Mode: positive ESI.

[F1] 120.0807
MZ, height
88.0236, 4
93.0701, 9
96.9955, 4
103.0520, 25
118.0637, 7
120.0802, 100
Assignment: The ion is C8H10N+. Elutes at 0.5 min.

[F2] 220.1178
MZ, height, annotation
90.0533, 24, 
91.0514, 2, 
103.0724, 1, 
116.0320, 3, 
174.1131, 2, 
184.0968, 14, C9H14NO3+
202.1059, 26, C9H16NO4+
203.0873, 2, 
203.1115, 3, 
220.1176, 100, C9H18NO5+ precursor
Assignment: [M+H]+ of C9H17NO5, probably pantothenic acid, CC(C)(CO)C(O)C(=O)NCCC(=O)O. Class: Organooxygen compounds. This scan alone may not settle the call. Estimated probability 0.87. Elutes at 0.6 min.
Chance of each structure for C9H17NO5 [M+H]+: pantothenic acid, CC(C)(CO)C(O)C(=O)NCCC(=O)O (87%) | something else (13%)

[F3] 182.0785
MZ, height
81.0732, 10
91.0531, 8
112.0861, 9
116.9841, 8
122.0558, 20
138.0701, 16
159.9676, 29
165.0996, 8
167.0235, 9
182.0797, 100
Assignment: Fragments with one fitting formula: 112.0861 C5H10N3+, 91.0531 C7H7+. Often a marker: 91.0531 (benzyl or tropylium); isomers are possible. Elutes at 0.6 min.

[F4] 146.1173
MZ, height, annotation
83.0834, 40, 
84.0893, 5, 
86.0942, 5, 
88.0196, 5, 
100.1117, 100, C6H14N+
101.1150, 17, 
104.0468, 4, 
118.0657, 6, 
128.0474, 10, 
146.1176, 34, C7H16NO2+ precursor
Assignment: The ion is C7H16NO2+. This scan alone may not settle the call. Estimated probability 0.98. Elutes at 0.6 min.

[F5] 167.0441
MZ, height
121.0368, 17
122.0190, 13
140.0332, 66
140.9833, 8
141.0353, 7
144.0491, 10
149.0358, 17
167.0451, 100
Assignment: Tentative composition C7H7N2O3+. This scan alone may not settle the call. Elutes at 0.7 min.

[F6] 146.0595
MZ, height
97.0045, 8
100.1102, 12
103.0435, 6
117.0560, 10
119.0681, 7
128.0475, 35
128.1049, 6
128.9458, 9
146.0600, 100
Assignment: Tentative composition C9H8NO+. Elutes at 0.7 min.

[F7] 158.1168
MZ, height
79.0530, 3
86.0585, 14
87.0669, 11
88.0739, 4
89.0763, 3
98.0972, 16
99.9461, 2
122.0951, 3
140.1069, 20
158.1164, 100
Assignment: The ion is C8H16NO2+. This scan alone may not settle the call. Elutes at 0.9 min.

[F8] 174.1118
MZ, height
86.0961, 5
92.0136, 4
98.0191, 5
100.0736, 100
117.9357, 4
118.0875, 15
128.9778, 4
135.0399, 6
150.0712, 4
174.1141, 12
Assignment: Tentative composition C8H16NO3+. Much of the strong signal is not assigned to this ion. Elutes at 0.9 min.

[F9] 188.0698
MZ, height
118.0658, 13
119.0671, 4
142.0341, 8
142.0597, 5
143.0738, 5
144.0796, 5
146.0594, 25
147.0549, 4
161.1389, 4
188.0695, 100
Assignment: Tentative composition C11H10NO2+. Elutes at 0.9 min.

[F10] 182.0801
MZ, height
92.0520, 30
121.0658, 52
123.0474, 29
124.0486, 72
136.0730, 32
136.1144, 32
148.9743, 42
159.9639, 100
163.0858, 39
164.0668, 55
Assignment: The ion is C9H12NO3+. This scan alone may not settle the call. Elutes at 1.0 min.

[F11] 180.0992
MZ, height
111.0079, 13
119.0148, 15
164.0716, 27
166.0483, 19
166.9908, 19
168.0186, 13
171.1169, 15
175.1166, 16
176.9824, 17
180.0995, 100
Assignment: Tentative composition C8H15NNaO2+. This scan alone may not settle the call. Much of the strong signal is not assigned to this ion. Elutes at 1.0 min.

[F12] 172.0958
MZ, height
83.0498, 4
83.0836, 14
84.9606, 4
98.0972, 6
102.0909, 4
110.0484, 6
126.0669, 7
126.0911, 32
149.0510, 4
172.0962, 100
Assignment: The ion is C8H14NO3+. This scan alone may not settle the call. Elutes at 2.0 min.

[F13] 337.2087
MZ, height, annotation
113.0719, 7, 
180.0987, 100, C8H15NNaO2+
181.1016, 13, 
183.0752, 6, C8H11N2O3+
198.1111, 23, C10H16NO3+
233.7777, 7, 
234.1174, 28, 
235.1342, 6, 
246.1003, 8, 
250.1613, 8, 
Assignment: Tentative composition C16H30N2NaO4+. Estimated probability 0.77. Elutes at 2.1 min.

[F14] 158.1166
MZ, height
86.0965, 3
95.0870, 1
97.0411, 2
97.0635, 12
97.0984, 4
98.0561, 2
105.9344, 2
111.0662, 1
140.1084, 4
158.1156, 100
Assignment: Tentative composition C8H16NO2+. This scan alone may not settle the call. Elutes at 2.2 min.

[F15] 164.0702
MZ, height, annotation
80.9449, 9, 
93.0699, 16, C7H9+
95.0494, 8, C6H7O+
116.9644, 8, 
120.0712, 7, 
121.0609, 14, 
122.0211, 9, 
136.0753, 100, C8H10NO+
140.0725, 13, 
164.0692, 93, C9H10NO2+ precursor
Assignment: The ion is C9H10NO2+. This scan alone may not settle the call. Estimated probability 0.93. Elutes at 2.2 min.

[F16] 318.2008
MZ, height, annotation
87.0486, 10, 
88.0375, 12, 
102.0917, 15, C5H12NO+
159.1128, 100, C7H15N2O2+
173.1277, 14, C8H17N2O2+
187.1135, 11, 
201.1126, 39, 
224.0652, 11, 
316.1840, 12, 
316.2191, 12, 
Assignment: Likely formula C14H27N3O5 ([M+H]+, ion C14H28N3O5+). This scan alone may not settle the call. Estimated probability 0.83. Elutes at 2.2 min.
Chance of each structure for C14H27N3O5 [M+H]+: Ser-Ile-Val, CCC(C)C(NC(=O)C(N)CO)C(=O)NC(C(=O)O)C(C)C (21%) | Ser-Leu-Val, CC(C)CC(NC(=O)C(N)CO)C(=O)NC(C(=O)O)C(C)C (15%) | Leu-Ser-Val, CC(C)CC(N)C(=O)NC(CO)C(=O)NC(C(=O)O)C(C)C (3%) | something else (61%)

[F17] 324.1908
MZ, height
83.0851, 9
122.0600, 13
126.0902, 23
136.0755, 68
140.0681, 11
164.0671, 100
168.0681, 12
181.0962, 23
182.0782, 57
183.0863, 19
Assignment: Tentative composition C16H26N3O4+. Elutes at 2.2 min.

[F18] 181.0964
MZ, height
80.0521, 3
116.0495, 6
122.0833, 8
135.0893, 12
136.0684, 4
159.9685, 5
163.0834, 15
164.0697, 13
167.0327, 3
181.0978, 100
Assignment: Losses from the precursor: NH3 to 164.0697. Elutes at 2.2 min.

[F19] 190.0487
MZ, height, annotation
88.9512, 8, 
92.0439, 8, 
116.0475, 7, 
144.0436, 100, C9H6NO+
146.0577, 39, 
150.0989, 12, 
153.0514, 8, 
162.0554, 8, 
173.0694, 42, 
183.9558, 9, 
Assignment: Likely formula C10H7NO3 ([M+H]+, ion C10H8NO3+). This scan alone may not settle the call. Estimated probability 0.87. Elutes at 2.3 min.
Chance of each structure for C10H7NO3 [M+H]+: 2-(1H-indol-2-yl)-2-oxoacetic acid, O=C(O)C(=O)c1cc2ccccc2[nH]1 (8%) | Kynurenic acid, O=C(O)c1cc(=O)c2ccccc2[nH]1 (5%) | 3-Indoleglyoxylic acid, O=C(O)C(=O)c1c[nH]c2ccccc12 (3%) | something else (84%)

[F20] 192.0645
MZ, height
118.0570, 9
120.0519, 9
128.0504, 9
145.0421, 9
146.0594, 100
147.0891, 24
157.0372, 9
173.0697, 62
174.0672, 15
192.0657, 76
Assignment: The ion is C10H10NO3+. This scan alone may not settle the call. Elutes at 2.3 min.

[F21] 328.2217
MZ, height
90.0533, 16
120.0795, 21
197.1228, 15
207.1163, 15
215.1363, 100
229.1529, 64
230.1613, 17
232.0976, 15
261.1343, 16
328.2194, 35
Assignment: The ion is C16H30N3O4+. This scan alone may not settle the call. Much of the strong signal is not assigned to this ion. Elutes at 2.3 min.

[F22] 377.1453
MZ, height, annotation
136.0763, 6, 
159.0894, 8, 
172.0857, 33, C10H10N3+
198.0629, 12, C8H10N2O4+•
216.0753, 12, C11H10N3O2+
222.0795, 7, 
243.0869, 43, C12H11N4O2+
244.0917, 8, 
375.1680, 8, 
377.1449, 100, C17H21N4O6+ precursor
Assignment: [M+H]+ of C17H20N4O6; best candidate, uncertain: Riboflavin, Cc1cc2nc3c(=O)[nH]c(=O)nc-3n(CC(O)C(O)C(O)CO)c2cc1C. Estimated probability 0.56. Elutes at 2.4 min.
Chance of each structure for C17H20N4O6 [M+H]+: Riboflavin, Cc1cc2nc3c(=O)[nH]c(=O)nc-3n(CC(O)C(O)C(O)CO)c2cc1C (56%) | Cc1ccc2c(nc3c(=O)[nH]c(=O)nc-3n2CC(O)C(O)C(O)CO)c1C (20%) | something else (24%)

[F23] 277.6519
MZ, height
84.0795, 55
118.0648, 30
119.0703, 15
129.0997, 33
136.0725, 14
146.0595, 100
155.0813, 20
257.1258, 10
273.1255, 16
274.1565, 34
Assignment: No confident match or formula. Elutes at 2.4 min.

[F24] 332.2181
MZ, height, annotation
86.0960, 54, C5H12N+
120.0777, 10, 
125.0958, 21, C8H13O+
129.0935, 9, 
149.0574, 15, C7H7N3O+•
173.1271, 100, C8H17N2O2+
174.1300, 15, 
201.1241, 19, C12H15N3+•
215.1266, 99, C11H19O4+
330.1379, 10, 
Assignment: Tentative composition C15H30N3O5+. Estimated probability 0.53. Elutes at 2.5 min.
Chance of each structure for C15H29N3O5 [M+H]+: Ser-Leu-Leu, CC(C)CC(NC(=O)C(CC(C)C)NC(=O)C(N)CO)C(=O)O (22%) | Ser-Ile-Ile, CCC(C)C(NC(=O)C(NC(=O)C(N)CO)C(C)CC)C(=O)O (6%) | Ser-Ile-Leu, CCC(C)C(NC(=O)C(N)CO)C(=O)NC(CC(C)C)C(=O)O (6%) | Thr-Val-Ile, CCC(C)C(NC(=O)C(NC(=O)C(N)C(C)O)C(C)C)C(=O)O (6%) | Ser-Leu-Ile, CCC(C)C(NC(=O)C(CC(C)C)NC(=O)C(N)CO)C(=O)O (3%) | something else (57%)

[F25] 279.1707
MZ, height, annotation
83.0469, 10, 
91.0501, 9, C2H7N2O2+
103.0550, 18, 
120.0797, 100, C8H10N+
171.1267, 10, 
193.0670, 9, 
196.0574, 9, 
201.0394, 9, 
260.1523, 9, 
262.1335, 10, 
Assignment: Likely formula C15H22N2O3 ([M+H]+, ion C15H23N2O3+). Estimated probability 0.77. Elutes at 2.5 min.

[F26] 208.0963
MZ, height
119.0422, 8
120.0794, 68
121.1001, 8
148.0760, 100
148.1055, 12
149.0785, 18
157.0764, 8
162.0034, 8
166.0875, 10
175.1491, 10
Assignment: The ion is C11H14NO3+. This scan alone may not settle the call. Elutes at 2.5 min.

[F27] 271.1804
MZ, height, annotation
77.0374, 2, C6H5+
110.0690, 2, 
112.1144, 2, 
121.0647, 22, C8H9O+
122.0656, 2, 
151.1217, 37, C9H15N2+
164.1216, 2, 
165.1321, 2, 
213.0970, 2, 
271.1804, 100, C17H23N2O+ precursor
Assignment: Likely formula C17H22N2O ([M+H]+, ion C17H23N2O+). Estimated probability 0.76. Elutes at 2.5 min.
Chance of each structure for C17H22N2O [M+H]+: 4-[2-[(5-tert-butyl-2-pyridinyl)amino]ethyl]phenol, CC(C)(C)c1ccc(NCCc2ccc(O)cc2)nc1 (15%) | something else (85%)

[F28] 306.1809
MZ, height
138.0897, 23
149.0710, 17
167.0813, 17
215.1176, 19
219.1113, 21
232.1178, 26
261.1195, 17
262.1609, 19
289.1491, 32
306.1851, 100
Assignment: Losses from the precursor: C3H9NO2 to 215.1176. Elutes at 2.5 min.

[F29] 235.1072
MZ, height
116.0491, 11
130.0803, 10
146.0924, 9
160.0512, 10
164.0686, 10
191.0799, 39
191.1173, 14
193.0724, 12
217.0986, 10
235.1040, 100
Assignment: Formula candidates: C12H15N2O3+ (score 0.91, explains 45%). The first would be C12H14N2O3 as [M+H]+. If C12H15N2O3+: peaks explained: 191.1173 C11H15N2O+, 191.0799 C10H11N2O2+, 116.0491 C8H6N+. Losses from the precursor: CO2 to 191.1173. Elutes at 2.6 min.

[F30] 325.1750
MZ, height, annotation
83.0860, 25, C6H11+
84.0859, 8, 
126.0913, 100, C7H12NO+
136.0745, 14, C8H10NO+
164.0695, 24, C9H10NO2+
165.0527, 12, 
182.0804, 53, C9H12NO3+
183.0612, 13, 
200.0889, 34, 
308.1458, 8, 
Assignment: Tentative composition C16H25N2O5+. This scan alone may not settle the call. Estimated probability 0.71. Elutes at 2.6 min.

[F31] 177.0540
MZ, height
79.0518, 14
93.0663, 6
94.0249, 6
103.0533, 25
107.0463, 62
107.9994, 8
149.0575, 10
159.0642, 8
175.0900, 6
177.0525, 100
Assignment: Tentative composition C10H9O3+. This scan alone may not settle the call. Elutes at 2.6 min.

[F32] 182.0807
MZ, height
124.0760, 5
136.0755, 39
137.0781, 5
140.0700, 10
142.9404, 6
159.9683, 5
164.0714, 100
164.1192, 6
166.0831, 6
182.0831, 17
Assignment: The ion is C9H12NO3+. This scan alone may not settle the call. Elutes at 2.6 min.

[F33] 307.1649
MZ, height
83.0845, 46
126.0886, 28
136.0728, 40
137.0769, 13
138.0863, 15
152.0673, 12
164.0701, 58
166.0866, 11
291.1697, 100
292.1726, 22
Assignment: Tentative composition C16H23N2O4+. Elutes at 2.6 min.

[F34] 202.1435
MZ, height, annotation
81.0718, 3, 
110.0950, 8, C7H12N+
138.0675, 3, 
138.0899, 40, C8H12NO+
139.0903, 3, 
140.1051, 16, 
156.1004, 51, C8H14NO2+
157.1042, 6, 
184.1321, 100, C10H18NO2+
185.1364, 14, 
Assignment: Likely formula C10H19NO3 ([M+H]+, ion C10H20NO3+). This scan alone may not settle the call. Estimated probability 0.75. Elutes at 2.7 min.

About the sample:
Species: Homo sapiens
Mass spectrometer: maXis
Run details: method: reverse phase C18, ESI positive, maXis II; extract: methanol-water (1:1); material: feces; clinical group: healthy
Project: twin study
Tags: fecal, NAFLD, twins
Repository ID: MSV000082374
